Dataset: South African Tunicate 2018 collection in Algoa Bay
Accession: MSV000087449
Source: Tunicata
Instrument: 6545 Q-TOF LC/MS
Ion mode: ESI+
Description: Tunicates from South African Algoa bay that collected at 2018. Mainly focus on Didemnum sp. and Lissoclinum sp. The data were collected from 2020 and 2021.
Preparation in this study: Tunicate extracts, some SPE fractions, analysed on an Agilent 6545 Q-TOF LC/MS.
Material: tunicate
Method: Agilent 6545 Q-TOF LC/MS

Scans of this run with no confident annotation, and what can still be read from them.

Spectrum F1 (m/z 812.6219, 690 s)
55.0539 / 123 "C4H7+", 71.0720 / 180, 163.0148 / 174,
203.0518 / 185 "C6H12NaO6+", 222.1389 / 190, 267.0517 / 90,
441.2807 / 69, 485.3232 / 64, 502.3346 / 67,
632.5585 / 88 "C38H75NNaO4+", 633.5623 / 94, 634.5558 / 85,
651.5714 / 95, 812.6210 / 1000 "C44H87NNaO10+ precursor"
Assignment: A weak lead: HexCer 38:0;O4, C44H87NO10, [M+Na]+. (p = 0.53)

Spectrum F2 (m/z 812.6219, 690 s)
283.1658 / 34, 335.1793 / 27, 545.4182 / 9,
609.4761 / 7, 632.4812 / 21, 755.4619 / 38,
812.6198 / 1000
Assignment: Tentative composition C44H87NNaO10+. A better scan would help confirm this.

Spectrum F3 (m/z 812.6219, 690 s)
86.0972 / 6 "C5H12N+", 119.0843 / 23, 146.9815 / 15,
165.1282 / 19 "C11H17O+", 248.1637 / 11 "C15H22NO2+", 253.1571 / 54,
579.4239 / 10 "C32H60NaO7+", 632.4780 / 11, 633.4826 / 23,
659.2031 / 7, 726.6115 / 11, 755.4671 / 22,
812.6230 / 1000 "C44H87NNaO10+ precursor"
Assignment: A weak lead: HexCer 38:0;O4, C44H87NO10, [M+Na]+. A better scan would help confirm this. (p = 0.69)

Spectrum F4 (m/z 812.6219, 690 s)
86.0965 / 79 "C5H12N+", 155.0875 / 95, 179.1426 / 51 "C12H19O+",
245.0633 / 97 "C8H14NaO7+", 307.2632 / 43 "C20H35O2+", 451.2344 / 17,
474.3085 / 141 "C24H44NO8+", 484.2855 / 42 "C23H43NNaO8+", 502.3346 / 25,
635.5457 / 47 "C36H75O8+", 694.5863 / 48 "C38H80NO9+", 725.5303 / 40,
795.5796 / 26, 812.6218 / 1000 "C44H87NNaO10+ precursor"
Assignment: A weak lead: HexCer 38:0;O4, C44H87NO10, [M+Na]+. A better scan would help confirm this. (p = 0.68)

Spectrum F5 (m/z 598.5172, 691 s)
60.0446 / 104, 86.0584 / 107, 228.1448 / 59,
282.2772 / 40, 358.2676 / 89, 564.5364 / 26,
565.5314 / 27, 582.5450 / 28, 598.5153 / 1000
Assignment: Tentative composition C37H69NNaO3+. This ion alone may not settle the call.

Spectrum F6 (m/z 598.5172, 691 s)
60.0450 / 354 "C2H6NO+", 93.0704 / 545 "C7H9+", 111.0480 / 324,
173.1326 / 343 "C13H17+", 184.1182 / 189, 205.1557 / 86 "C12H22NaO+",
212.2134 / 257, 219.1586 / 109, 240.2313 / 335 "C15H30NO+",
265.2484 / 180, 272.2635 / 111, 300.2935 / 359,
358.2762 / 488, 598.5137 / 1000 "C37H69NNaO3+ precursor"
Assignment: Tentative composition C37H69NNaO3+. This ion alone may not settle the call. (p = 0.55)

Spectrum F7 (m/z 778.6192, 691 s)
60.0452 / 223 "C2H6NO+", 95.0852 / 1000 "C7H11+", 111.1164 / 193 "C8H15+",
121.0838 / 295, 175.1488 / 224 "C13H19+", 257.2227 / 240,
258.2276 / 604, 275.2337 / 185, 277.2390 / 393 "C18H31NO+•",
438.3971 / 409, 616.5685 / 480 "C40H74NO3+", 617.5684 / 286,
629.5660 / 270 "C45H73O+", 778.6178 / 550 "C46H84NO8+ precursor"
Assignment: Tentative composition C46H84NO8+. A better scan would help confirm this. (p = 0.74)

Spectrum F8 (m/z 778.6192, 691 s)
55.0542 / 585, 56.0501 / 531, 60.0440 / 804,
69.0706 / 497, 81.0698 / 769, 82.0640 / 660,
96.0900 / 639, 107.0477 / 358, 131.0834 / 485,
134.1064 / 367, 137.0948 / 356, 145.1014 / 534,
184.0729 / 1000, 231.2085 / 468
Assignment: By mass alone: 145.1014 C11H13+, 81.0698 C6H9+, 69.0706 C5H9+, 60.0440 C2H6NO+, 56.0501 C3H6N+, 55.0542 C4H7+.

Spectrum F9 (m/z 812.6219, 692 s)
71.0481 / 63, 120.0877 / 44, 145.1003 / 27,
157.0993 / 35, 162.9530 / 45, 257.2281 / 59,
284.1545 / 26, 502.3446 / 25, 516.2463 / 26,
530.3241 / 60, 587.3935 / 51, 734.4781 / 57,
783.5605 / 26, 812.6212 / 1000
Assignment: Tentative composition C44H87NNaO10+. A better scan would help confirm this.

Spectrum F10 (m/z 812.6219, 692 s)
95.0490 / 50 "C6H7O+", 109.0627 / 93 "C5H10NaO+", 283.2253 / 113,
310.1655 / 77 "C16H24NO5+", 440.1862 / 105, 474.3031 / 146 "C22H45NNaO8+",
502.2931 / 43, 502.3331 / 80 "C24H49NNaO8+", 503.3652 / 68,
521.2479 / 36, 525.4546 / 61, 794.6215 / 66,
795.6161 / 70, 812.6212 / 1000 "C44H87NNaO10+ precursor"
Assignment: A weak lead: HexCer 38:0;O4, C44H87NO10, [M+Na]+. A better scan would help confirm this. (p = 0.67)

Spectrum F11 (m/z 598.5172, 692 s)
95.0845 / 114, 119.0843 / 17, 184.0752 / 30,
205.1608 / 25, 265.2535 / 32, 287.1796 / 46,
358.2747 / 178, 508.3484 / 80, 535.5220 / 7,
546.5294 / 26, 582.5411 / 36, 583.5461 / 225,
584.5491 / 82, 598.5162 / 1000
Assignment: Tentative composition C37H69NNaO3+. This ion alone may not settle the call.

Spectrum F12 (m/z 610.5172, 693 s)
102.0961 / 26, 181.1200 / 31 "C9H18NaO2+", 195.1229 / 10,
291.1733 / 10, 610.5160 / 1000 "C38H69NNaO3+ precursor"
Assignment: Tentative composition C38H69NNaO3+. This ion alone may not settle the call. (p = 0.60)

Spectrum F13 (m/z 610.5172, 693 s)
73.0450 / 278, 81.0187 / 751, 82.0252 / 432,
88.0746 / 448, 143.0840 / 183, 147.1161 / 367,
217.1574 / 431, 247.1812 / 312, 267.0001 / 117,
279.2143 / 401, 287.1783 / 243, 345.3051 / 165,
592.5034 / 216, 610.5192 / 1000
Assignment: Tentative composition C38H69NNaO3+. This ion alone may not settle the call.

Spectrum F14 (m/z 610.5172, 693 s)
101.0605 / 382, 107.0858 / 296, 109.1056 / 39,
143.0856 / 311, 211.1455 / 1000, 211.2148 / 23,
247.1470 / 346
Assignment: By mass alone: 143.0856 C11H11+, 107.0858 C8H11+, 101.0605 C5H9O2+. Tentative formulas, best first: C33H73NO6P+ 0.10.

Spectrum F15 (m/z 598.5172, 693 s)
57.0708 / 91 "C4H9+", 60.0437 / 111 "C2H6NO+", 125.0732 / 35,
125.1587 / 24, 287.2040 / 65, 298.3111 / 37 "C19H40NO+",
313.2138 / 76 "C19H30NaO2+", 316.3201 / 53 "C19H42NO2+", 358.2703 / 108 "C21H37NNaO2+",
432.3821 / 66, 508.1223 / 35, 582.5262 / 129,
583.3973 / 40, 598.5179 / 1000 "C37H69NNaO3+ precursor"
Assignment: Tentative composition C37H69NNaO3+. This ion alone may not settle the call. (p = 0.76)

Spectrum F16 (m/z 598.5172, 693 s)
55.0546 / 365 "C4H7+", 61.0484 / 479, 67.0546 / 785 "C5H7+",
69.0701 / 117 "C5H9+", 81.0711 / 953, 107.0862 / 1000 "C8H11+",
107.1078 / 35, 119.0840 / 540, 128.0640 / 205,
160.0876 / 236 "C11H12O+•", 167.0853 / 555 "C13H11+", 193.0984 / 224,
288.1945 / 752, 288.2219 / 379
Assignment: A weak lead: Cer 37:3;O2, C37H69NO3, [M+Na]+. This ion alone may not settle the call. (p = 0.64)

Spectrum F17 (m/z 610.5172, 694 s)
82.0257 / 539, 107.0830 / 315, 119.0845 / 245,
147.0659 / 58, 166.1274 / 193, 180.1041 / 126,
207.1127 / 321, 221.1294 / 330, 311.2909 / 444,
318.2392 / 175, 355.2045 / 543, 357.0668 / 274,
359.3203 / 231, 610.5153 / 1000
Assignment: Tentative composition C38H69NNaO3+. This ion alone may not settle the call.

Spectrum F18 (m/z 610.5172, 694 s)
71.0860 / 1000 "C5H11+", 73.0480 / 775, 91.0538 / 390 "C7H7+",
95.0869 / 852, 105.0692 / 519 "C8H9+", 117.0690 / 238 "C9H9+",
119.0851 / 463 "C9H11+", 171.1163 / 45 "C13H15+", 172.0402 / 454,
232.2034 / 185 "C14H27NNa+", 259.1692 / 260 "C17H23O2+", 283.0420 / 110,
401.9825 / 612, 537.2846 / 157
Assignment: Tentative composition C38H69NNaO3+. This ion alone may not settle the call. (p = 0.68)

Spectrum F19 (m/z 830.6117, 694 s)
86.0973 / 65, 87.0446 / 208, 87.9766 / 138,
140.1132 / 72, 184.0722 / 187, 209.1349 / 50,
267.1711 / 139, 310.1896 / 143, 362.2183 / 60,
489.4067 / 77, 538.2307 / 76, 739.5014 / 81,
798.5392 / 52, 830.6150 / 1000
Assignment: By mass alone: 87.0446 C4H7O2+.

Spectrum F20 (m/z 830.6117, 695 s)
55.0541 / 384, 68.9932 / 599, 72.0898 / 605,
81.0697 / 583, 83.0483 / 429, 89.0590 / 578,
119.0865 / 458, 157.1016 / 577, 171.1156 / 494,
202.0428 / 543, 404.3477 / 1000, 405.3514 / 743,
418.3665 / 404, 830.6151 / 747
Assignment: By mass alone: 157.1016 C12H13+, 89.0590 C4H9O2+, 81.0697 C6H9+, 55.0541 C4H7+. Often a marker: 89.0590 (polyethylene glycol unit); isomers are possible.

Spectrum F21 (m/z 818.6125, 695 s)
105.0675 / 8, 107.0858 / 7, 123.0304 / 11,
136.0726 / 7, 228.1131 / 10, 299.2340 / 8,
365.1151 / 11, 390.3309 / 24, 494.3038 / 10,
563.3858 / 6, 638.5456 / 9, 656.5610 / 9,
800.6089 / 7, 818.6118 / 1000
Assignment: Tentative composition C46H85NNaO9+.

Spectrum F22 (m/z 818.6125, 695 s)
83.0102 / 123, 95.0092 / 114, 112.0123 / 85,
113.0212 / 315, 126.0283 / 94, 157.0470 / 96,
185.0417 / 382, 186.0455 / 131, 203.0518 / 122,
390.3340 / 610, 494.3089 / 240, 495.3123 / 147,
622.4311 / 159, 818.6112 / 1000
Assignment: No confident match or formula.

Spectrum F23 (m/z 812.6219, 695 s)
69.0706 / 38 "C5H9+", 112.0141 / 99, 152.0811 / 35,
180.0750 / 79, 193.1008 / 33 "C15H13+", 301.1963 / 33 "C23H25+",
318.1957 / 47, 488.3120 / 34, 559.2518 / 20,
631.4683 / 29, 698.5385 / 25, 778.5638 / 26,
795.4512 / 20, 812.6224 / 1000 "C44H87NNaO10+ precursor"
Assignment: Tentative composition C44H87NNaO10+. A better scan would help confirm this. (p = 0.70)

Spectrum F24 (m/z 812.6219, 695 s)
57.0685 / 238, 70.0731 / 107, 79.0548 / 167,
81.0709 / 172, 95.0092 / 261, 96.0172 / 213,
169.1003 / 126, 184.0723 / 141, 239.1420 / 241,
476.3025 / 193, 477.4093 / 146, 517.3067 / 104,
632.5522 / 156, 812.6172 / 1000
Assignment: By mass alone: 169.1003 C13H13+, 79.0548 C6H7+.

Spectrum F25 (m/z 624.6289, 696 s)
57.0691 / 68 "C4H9+", 58.0727 / 107, 88.0757 / 75 "C4H10NO+",
102.0899 / 90, 199.1432 / 26, 241.1954 / 25,
282.1368 / 57, 311.2928 / 62 "C20H39O2+", 312.3173 / 33,
340.3590 / 194 "C22H46NO+", 341.3575 / 91, 358.3697 / 33 "C22H48NO2+",
398.3614 / 70 "C24H48NO3+", 624.6290 / 1000 "C40H82NO3+ precursor"
Assignment: Tentative composition C40H82NO3+. (p = 0.88).
Candidates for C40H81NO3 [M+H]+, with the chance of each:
  2-[2-hydroxyethyl(octadecyl)amino]ethyl octadecanoate, CCCCCCCCCCCCCCCCCCN(CCO)CCOC(=O)CCCCCCCCCCCCCCCCC (0.26)
  other (0.74)

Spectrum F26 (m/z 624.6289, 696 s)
57.0704 / 245 "C4H9+", 69.0703 / 90 "C5H9+", 81.0705 / 88 "C6H9+",
83.0862 / 142 "C6H11+", 102.0902 / 204, 109.1015 / 165 "C8H13+",
263.1778 / 136, 311.2953 / 812 "C20H39O2+", 312.2979 / 316,
340.3578 / 1000 "C22H46NO+", 341.3604 / 394, 358.3686 / 209 "C22H48NO2+",
589.4481 / 83, 624.6304 / 245 "C40H82NO3+ precursor"
Assignment: Tentatively 2-[2-hydroxyethyl(octadecyl)amino]ethyl octadecanoate, CCCCCCCCCCCCCCCCCCN(CCO)CCOC(=O)CCCCCCCCCCCCCCCCC or a related isomer (C40H81NO3, [M+H]+). Class: Fatty Acyls. (p = 0.68).
Candidates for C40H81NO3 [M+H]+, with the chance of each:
  2-[2-hydroxyethyl(octadecyl)amino]ethyl octadecanoate, CCCCCCCCCCCCCCCCCCN(CCO)CCOC(=O)CCCCCCCCCCCCCCCCC (0.68)
  other (0.32)

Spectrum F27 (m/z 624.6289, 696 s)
57.0702 / 910 "C4H9+", 58.0621 / 129, 58.0733 / 261,
69.0715 / 270, 70.0640 / 301, 77.0383 / 194 "C6H5+",
83.0857 / 152 "C6H11+", 86.0600 / 172 "C4H8NO+", 88.0759 / 1000 "C4H10NO+",
95.0835 / 156, 102.0899 / 202, 107.0892 / 220,
311.2916 / 441, 340.3564 / 284 "C22H46NO+"
Assignment: Tentative composition C40H82NO3+. A better scan would help confirm this. (p = 0.87)

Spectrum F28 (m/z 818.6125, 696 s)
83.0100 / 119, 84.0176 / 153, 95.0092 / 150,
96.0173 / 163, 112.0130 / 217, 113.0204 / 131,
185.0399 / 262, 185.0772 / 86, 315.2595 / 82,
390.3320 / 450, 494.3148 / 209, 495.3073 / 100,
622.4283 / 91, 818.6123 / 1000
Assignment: No confident match or formula.

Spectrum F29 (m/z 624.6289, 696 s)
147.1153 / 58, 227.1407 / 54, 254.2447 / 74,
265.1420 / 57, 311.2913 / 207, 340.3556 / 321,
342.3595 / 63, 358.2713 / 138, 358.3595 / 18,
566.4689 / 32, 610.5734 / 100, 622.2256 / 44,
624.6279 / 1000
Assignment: Tentative composition C40H82NO3+.
